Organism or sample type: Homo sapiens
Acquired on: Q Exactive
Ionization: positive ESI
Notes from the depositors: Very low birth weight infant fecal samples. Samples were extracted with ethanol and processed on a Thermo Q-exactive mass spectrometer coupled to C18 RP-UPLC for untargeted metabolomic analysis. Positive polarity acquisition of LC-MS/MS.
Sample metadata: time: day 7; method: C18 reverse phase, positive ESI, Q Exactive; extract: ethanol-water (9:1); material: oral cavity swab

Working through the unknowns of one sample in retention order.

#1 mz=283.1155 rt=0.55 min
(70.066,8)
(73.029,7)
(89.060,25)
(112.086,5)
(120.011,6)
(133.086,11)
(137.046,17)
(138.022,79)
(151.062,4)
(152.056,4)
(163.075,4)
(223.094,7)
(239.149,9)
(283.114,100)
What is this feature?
Best ion formula, uncertain: C12H20NaO6+. A better scan would help confirm this.

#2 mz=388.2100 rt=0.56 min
(74.097,32) "C4H12N+"
(75.045,26) "C3H7O2+"
(89.060,62)
(124.040,34) "C6H6NO2+"
(133.086,28)
(140.068,38)
(146.060,17) "C9H8NO+"
(163.076,30) "C10H11O2+"
(180.065,16) "C9H10NO3+"
(208.096,21) "C11H14NO3+"
(219.018,24)
(275.699,18)
(329.085,100)
What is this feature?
Best ion formula, uncertain: C22H30NO5+. A better scan would help confirm this.

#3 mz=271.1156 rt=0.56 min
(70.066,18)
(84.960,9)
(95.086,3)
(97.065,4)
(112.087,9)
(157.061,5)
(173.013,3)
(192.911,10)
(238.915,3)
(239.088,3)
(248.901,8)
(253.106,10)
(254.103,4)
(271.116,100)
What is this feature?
Mass differences fit H2O to 253.106. Small ions: 95.086 C7H11+, 70.066 C4H8N+. Formula: undetermined. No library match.

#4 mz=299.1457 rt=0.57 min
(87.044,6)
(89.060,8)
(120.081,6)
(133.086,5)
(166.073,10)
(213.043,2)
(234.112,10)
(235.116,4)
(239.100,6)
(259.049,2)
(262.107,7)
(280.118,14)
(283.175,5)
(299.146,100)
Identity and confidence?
Small ions: 89.060 C4H9O2+, 87.044 C4H7O2+. Formula: undetermined. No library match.

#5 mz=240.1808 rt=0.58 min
(59.050,4) "C3H7O+"
(89.060,57) "C4H9O2+"
(90.063,2)
(105.034,8)
(107.070,5) "C4H11O3+"
(133.086,30)
(134.089,2)
(151.097,5) "C6H15O4+ loss of C4H11NO"
(163.076,7)
(177.112,6) "C8H17O4+ loss of C2H9NO"
(179.068,2)
(195.123,100) "C8H19O5+ loss of C2H7N"
(196.126,10)
(240.180,2) "precursor"
Best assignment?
Likely 3,6,9,12-Tetraoxatetradecan-1-ol, CCOCCOCCOCCOCCO (C10H22O5, [M+NH4]+). Likely class: Organooxygen compounds.
Structure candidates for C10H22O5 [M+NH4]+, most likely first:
3,6,9,12-Tetraoxatetradecan-1-ol, CCOCCOCCOCCOCCO: 0.73
something else: 0.27

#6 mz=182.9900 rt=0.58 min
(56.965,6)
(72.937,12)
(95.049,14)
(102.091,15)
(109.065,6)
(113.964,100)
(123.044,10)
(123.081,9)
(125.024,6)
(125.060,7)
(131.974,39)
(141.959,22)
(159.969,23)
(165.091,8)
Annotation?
Reads as inorganic or metal-containing ion. A better scan would help confirm this.

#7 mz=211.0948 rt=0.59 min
(87.044,4) "C4H7O2+"
(89.060,73) "C4H9O2+"
(95.049,4)
(105.034,59) "C7H5O+"
(106.037,5)
(107.070,7) "C4H11O3+"
(133.086,34)
(149.060,100) "C9H9O2+ loss of C2H6O2"
(150.063,12)
(151.096,5)
(177.112,6)
(189.007,4)
(195.123,55)
(211.093,38)
What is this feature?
Likely formula C11H14O4 ([M+H]+, ion C11H15O4+). A better scan would help confirm this.
Structure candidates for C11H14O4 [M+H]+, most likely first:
2-(2-Hydroxyethoxy)ethyl benzoate, O=C(OCCOCCO)c1ccccc1: 0.50
something else: 0.50

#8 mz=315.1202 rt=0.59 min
(105.034,16) "C7H5O+ benzoyl"
(106.050,2)
(149.060,100) "C9H9O2+"
(150.063,10)
(183.113,1)
What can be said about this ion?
Likely Diethylene glycol dibenzoate, O=C(OCCOCCOC(=O)c1ccccc1)c1ccccc1 (C18H18O5, [M+H]+).
Structure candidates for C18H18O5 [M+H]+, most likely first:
Diethylene glycol dibenzoate, O=C(OCCOCCOC(=O)c1ccccc1)c1ccccc1: 0.84
something else: 0.16
